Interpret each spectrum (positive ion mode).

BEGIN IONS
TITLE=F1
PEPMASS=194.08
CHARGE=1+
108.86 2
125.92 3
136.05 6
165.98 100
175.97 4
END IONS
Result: Ion formula probably C10H12NO3+. The call may need more than this one scan. It comes off at 41.0 min. CE 35.

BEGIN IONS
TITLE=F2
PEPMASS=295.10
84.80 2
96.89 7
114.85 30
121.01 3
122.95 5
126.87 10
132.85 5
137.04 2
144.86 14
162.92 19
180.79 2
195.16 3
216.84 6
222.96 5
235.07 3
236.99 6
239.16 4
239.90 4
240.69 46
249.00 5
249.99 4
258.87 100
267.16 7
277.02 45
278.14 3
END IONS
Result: Ion formula probably C11H19O9+. The call may need more than this one scan. It comes off at 22.3 min. CE 35.

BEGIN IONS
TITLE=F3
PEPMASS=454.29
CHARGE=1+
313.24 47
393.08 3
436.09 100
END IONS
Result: Ion formula probably C21H45NO7P+. The call may need more than this one scan. It comes off at 46.9 min. CE 35.

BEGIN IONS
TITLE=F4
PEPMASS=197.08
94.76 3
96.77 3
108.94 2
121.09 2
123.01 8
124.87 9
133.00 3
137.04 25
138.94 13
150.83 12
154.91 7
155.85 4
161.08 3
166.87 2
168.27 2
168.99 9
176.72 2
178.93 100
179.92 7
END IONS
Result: Ion formula probably C10H13O4+. The call may need more than this one scan. It comes off at 9.7 min. CE 35.

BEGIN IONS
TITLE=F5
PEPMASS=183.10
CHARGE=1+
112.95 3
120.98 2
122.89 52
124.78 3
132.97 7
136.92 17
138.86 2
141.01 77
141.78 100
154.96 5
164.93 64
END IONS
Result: Ion formula probably C10H15O3+. The call may need more than this one scan. It comes off at 9.1 min. CE 35.

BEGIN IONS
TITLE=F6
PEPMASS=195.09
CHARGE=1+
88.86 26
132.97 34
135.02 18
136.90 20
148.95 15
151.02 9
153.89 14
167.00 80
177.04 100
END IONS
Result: Ion formula probably C8H11N4O2+. The call may need more than this one scan. It comes off at 34.3 min. CE 35.

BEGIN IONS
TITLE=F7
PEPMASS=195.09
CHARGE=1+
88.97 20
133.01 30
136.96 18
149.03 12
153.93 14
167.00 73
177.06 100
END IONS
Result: Ion formula probably C8H11N4O2+. The call may need more than this one scan. It comes off at 22.0 min. CE 35.

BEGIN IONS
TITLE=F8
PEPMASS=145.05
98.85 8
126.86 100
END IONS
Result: Ion formula probably C6H9O4+. The call may need more than this one scan. It comes off at 41.7 min. CE 35.

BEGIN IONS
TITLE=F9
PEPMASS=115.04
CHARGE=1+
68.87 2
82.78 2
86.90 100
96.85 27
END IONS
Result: Ion formula probably C5H7O3+. The call may need more than this one scan. It comes off at 2.0 min. CE 35.

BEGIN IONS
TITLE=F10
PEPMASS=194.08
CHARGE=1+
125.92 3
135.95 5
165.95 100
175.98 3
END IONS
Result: Ion formula probably C10H12NO3+. The call may need more than this one scan. It comes off at 46.1 min. CE 35.

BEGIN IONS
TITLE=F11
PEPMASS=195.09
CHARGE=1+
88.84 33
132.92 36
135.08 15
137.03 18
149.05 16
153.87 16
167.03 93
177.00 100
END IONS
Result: Ion formula probably C8H11N4O2+. The call may need more than this one scan. It comes off at 18.9 min. CE 35.

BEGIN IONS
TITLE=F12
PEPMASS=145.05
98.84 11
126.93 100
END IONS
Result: Ion formula probably C6H9O4+. The call may need more than this one scan. It comes off at 10.8 min. CE 35.

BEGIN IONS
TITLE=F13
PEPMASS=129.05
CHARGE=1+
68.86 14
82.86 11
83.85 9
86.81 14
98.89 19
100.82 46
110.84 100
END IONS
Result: Ion formula probably C6H9O3+. The call may need more than this one scan. It comes off at 4.5 min. CE 35.

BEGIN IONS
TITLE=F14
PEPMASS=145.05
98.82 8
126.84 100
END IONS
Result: Ion formula probably C6H9O4+. The call may need more than this one scan. It comes off at 47.0 min. CE 35.

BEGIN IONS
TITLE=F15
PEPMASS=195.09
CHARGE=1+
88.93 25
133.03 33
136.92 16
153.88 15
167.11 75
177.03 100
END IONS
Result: Ion formula probably C8H11N4O2+. The call may need more than this one scan. It comes off at 20.5 min. CE 35.

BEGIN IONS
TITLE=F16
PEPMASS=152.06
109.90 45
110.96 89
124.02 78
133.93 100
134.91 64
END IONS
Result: Ion formula probably C5H6N5O+. The call may need more than this one scan. It comes off at 1.9 min. CE 35.

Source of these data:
Organism listed for the study: Solanum lycopersicum
MS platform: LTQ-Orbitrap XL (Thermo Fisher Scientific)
This injection: isolate: KTP001; tissue: fruit; organism: Solanum lycopersicum
Data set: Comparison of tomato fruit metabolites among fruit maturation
